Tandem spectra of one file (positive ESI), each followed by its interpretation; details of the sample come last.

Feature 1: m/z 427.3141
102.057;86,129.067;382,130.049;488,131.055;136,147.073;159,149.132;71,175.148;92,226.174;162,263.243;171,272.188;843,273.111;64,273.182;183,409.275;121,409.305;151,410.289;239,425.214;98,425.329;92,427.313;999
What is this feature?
Tentative composition C23H43N2O5+. (p = 0.57). Observed at 5.0 min.
Peak assignments: 427.313 C23H43N2O5+ (precursor); 410.289 C23H40NO5+ (NH3 lost); 409.305 C23H41N2O4+ (H2O lost); 273.182 C13H25N2O4+; 272.188 C14H26NO4+; 175.148 C13H19+; 149.132 C11H17+; 130.049 C5H8NO3+; 129.067 C5H9N2O2+

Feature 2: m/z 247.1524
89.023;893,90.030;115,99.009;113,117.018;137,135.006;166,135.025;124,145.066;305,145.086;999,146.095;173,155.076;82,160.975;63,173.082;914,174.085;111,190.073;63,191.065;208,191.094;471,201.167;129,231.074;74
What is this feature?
Likely dibutyl (s)-malate, CCCCOC(=O)CC(O)C(=O)OCCCC (C12H22O5, [M+H]+). (p = 0.72). Observed at 4.8 min.
Structure candidates for C12H22O5 [M+H]+, most likely first: dibutyl (s)-malate, CCCCOC(=O)CC(O)C(=O)OCCCC (72%); none of these (28%)
Peak assignments: 173.082 C8H13O4+ (C4H10O lost); 145.086 C7H13O3+; 145.066 C10H9O+; 117.018 C4H5O4+; 99.009 C4H3O3+; 89.023 C3H5O3+

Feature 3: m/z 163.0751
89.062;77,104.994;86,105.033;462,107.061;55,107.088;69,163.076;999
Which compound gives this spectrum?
Likely formula C10H10O2 ([M+H]+, ion C10H11O2+). (p = 0.72). Observed at 4.7 min.
Structure candidates for C10H10O2 [M+H]+, most likely first: 1-(7-methoxycyclohepta-1,3,4,6-tetraen-1-yl)ethanone, COC1=CC=C=CC=C1C(C)=O (19%); Benzoylacetone, CC(=O)CC(=O)c1ccccc1 (13%); Allyl benzoate, C=CCOC(=O)c1ccccc1 (10%); 5-methylidene-4-oxatricyclo[5.2.1.02,6]dec-8-en-3-one, C=C1OC(=O)C2C3C=CC(C3)C12 (8%); none of these (50%)
Peak assignments: 163.076 C10H11O2+ (precursor); 105.033 C7H5O+ (C3H6O lost)

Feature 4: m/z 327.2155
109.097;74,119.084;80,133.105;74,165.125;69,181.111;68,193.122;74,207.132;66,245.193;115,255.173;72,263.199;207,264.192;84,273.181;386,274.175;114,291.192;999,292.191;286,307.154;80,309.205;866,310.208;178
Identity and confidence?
Tentative composition C18H31O5+. (p = 0.69). Observed at 4.8 min.
Peak assignments: 309.205 C18H29O4+ (H2O lost); 291.192 C18H27O3+ (2 H2O lost); 263.199 C17H27O2+ (CH2O2 + H2O lost); 255.173 C18H23O+ (H8O4 lost); 245.193 C17H25O+ (CH6O4 lost); 193.122 C12H17O2+; 119.084 C9H11+

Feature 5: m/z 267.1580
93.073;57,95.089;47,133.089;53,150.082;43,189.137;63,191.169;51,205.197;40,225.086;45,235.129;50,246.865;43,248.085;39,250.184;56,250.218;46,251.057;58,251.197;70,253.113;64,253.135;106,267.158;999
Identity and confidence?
Tentative composition C15H23O4+. A better scan would help confirm this. Observed at 5.1 min.

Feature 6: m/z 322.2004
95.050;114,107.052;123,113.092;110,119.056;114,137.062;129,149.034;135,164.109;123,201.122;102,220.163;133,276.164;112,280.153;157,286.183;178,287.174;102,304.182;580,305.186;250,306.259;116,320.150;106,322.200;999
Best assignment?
Tentative composition C18H28NO4+. A better scan would help confirm this. Much of the strong signal is not assigned to this ion. Observed at 5.1 min.

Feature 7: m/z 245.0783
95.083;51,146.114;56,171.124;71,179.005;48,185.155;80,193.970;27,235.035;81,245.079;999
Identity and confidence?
Tentative composition C12H14NaO4+. Another ion of the same compound would help confirm this. Observed at 4.7 min.

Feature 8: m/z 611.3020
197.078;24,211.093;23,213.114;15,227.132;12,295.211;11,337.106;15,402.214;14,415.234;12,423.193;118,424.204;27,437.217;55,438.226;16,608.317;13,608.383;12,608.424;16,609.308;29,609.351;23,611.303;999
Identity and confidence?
Ion formula C29H48NaO12+; adduct and structure open. Another ion of the same compound would help confirm this. Observed at 5.1 min.

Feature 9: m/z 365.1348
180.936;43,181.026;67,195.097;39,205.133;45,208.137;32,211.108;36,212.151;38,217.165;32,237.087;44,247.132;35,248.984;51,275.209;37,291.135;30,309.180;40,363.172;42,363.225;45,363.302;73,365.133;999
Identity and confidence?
Ion formula C20H22NaO5+; adduct and structure open. Another ion of the same compound would help confirm this. Observed at 4.8 min.

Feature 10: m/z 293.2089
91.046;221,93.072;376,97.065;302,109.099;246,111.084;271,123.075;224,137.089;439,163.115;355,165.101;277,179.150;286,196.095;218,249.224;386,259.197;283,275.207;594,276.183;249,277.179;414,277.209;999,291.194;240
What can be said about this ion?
Tentative composition C18H29O3+. A better scan would help confirm this. Much of the strong signal is not assigned to this ion. Observed at 5.1 min.

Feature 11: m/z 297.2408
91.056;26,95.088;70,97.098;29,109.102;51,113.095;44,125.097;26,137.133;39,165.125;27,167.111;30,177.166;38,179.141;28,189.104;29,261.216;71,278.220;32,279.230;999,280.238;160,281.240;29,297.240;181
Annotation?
Likely formula C18H32O3 ([M+H]+, ion C18H33O3+). (p = 0.90). Observed at 4.9 min.
Peak assignments: 297.240 C18H33O3+ (precursor); 279.230 C18H31O2+ (H2O lost); 113.095 C7H13O+; 109.102 C8H13+

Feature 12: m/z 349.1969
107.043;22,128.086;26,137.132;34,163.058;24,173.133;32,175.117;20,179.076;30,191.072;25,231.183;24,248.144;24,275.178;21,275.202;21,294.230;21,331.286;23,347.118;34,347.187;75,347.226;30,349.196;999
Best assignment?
Tentative composition C18H30NaO5+. Another ion of the same compound would help confirm this. Observed at 4.8 min.

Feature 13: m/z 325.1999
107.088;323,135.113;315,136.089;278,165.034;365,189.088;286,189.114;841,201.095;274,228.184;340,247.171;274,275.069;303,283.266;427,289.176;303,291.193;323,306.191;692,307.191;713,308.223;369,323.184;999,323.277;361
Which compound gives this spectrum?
Losses from the precursor: H2O to 307.191. Observed at 4.7 min.

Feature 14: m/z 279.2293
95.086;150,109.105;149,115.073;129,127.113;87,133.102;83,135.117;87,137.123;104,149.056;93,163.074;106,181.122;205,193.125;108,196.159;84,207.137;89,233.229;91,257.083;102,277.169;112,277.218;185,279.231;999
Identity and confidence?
Tentative composition C18H31O2+. A better scan would help confirm this. Observed at 5.1 min.

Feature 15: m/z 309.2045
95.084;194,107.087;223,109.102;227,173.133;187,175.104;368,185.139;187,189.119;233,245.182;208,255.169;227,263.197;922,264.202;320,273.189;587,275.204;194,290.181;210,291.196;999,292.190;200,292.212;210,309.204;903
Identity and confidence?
Tentative composition C18H29O4+. Observed at 4.8 min.

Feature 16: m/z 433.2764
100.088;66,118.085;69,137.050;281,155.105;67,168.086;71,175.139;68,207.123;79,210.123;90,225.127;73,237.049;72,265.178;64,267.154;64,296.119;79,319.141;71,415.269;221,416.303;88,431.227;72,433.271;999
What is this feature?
Losses from the precursor: H2O to 415.269. Low-mass fragments fit 118.085 C5H12NO2+. Observed at 5.0 min.

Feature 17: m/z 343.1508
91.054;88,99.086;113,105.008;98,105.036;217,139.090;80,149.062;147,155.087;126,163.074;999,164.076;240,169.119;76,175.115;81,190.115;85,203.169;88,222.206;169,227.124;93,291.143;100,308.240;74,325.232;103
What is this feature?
[M+H]+ of C20H22O5; a weak lead is Di(propylene glycol) dibenzoate, CC(COCC(C)OC(=O)c1ccccc1)OC(=O)c1ccccc1 or something close to it. (p = 0.57). Observed at 5.1 min.
Structure candidates for C20H22O5 [M+H]+, most likely first: Di(propylene glycol) dibenzoate, CC(COCC(C)OC(=O)c1ccccc1)OC(=O)c1ccccc1 (43%); none of these (57%)
Peak assignments: 163.074 C10H11O2+; 155.087 C12H11+; 91.054 C7H7+

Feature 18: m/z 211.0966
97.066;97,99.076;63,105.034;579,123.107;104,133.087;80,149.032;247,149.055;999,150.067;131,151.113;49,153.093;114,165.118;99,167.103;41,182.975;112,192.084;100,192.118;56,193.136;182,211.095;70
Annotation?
Ion formula C11H15O4+; adduct and structure open. A better scan would help confirm this. Much of the strong signal is not assigned to this ion. Observed at 5.1 min.

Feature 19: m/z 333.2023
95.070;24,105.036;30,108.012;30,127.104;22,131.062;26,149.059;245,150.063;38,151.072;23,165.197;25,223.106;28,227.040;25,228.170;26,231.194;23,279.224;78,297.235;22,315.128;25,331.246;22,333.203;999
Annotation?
Tentative composition C20H29O4+. A better scan would help confirm this. Observed at 4.9 min.

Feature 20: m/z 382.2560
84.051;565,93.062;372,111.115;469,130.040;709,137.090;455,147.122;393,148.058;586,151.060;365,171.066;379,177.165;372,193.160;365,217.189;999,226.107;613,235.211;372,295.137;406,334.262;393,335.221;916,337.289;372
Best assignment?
Tentative composition C21H36NO5+. A better scan would help confirm this. Observed at 4.8 min.

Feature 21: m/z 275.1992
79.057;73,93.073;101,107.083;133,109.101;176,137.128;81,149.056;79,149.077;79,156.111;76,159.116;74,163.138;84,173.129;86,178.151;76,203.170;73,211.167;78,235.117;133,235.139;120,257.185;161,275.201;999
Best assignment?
Tentative composition C18H27O2+. Observed at 4.9 min.

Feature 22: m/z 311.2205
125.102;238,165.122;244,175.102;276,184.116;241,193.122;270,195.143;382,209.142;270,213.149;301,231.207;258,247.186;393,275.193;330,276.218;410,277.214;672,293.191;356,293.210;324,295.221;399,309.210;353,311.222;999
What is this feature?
Tentative composition C18H31O4+. A better scan would help confirm this. Much of the strong signal is not assigned to this ion. Observed at 5.1 min.

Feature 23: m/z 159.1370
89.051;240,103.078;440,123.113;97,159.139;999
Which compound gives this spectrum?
Ion formula C9H19O2+; adduct and structure open. A better scan would help confirm this. Observed at 5.1 min.

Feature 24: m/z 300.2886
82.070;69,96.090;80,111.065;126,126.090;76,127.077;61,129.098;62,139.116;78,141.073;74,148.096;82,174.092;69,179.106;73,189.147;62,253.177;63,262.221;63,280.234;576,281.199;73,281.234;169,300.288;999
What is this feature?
Tentative composition C18H38NO2+. A better scan would help confirm this. Observed at 4.9 min.

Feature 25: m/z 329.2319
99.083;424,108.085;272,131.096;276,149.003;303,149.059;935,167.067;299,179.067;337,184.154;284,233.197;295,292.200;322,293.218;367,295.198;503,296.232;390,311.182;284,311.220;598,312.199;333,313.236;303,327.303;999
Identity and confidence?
Tentative composition C18H33O5+. A better scan would help confirm this. Much of the strong signal is not assigned to this ion. Observed at 4.9 min.

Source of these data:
Sample origin: Homo sapiens
MS platform: maXis
Study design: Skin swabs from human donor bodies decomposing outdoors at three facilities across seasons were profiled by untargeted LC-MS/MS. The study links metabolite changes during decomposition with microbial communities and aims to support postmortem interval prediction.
Treatment: decomposition of donor body outdoors
Extract: 80% methanol
Clinical group: deceased
Material: skin swab
Method: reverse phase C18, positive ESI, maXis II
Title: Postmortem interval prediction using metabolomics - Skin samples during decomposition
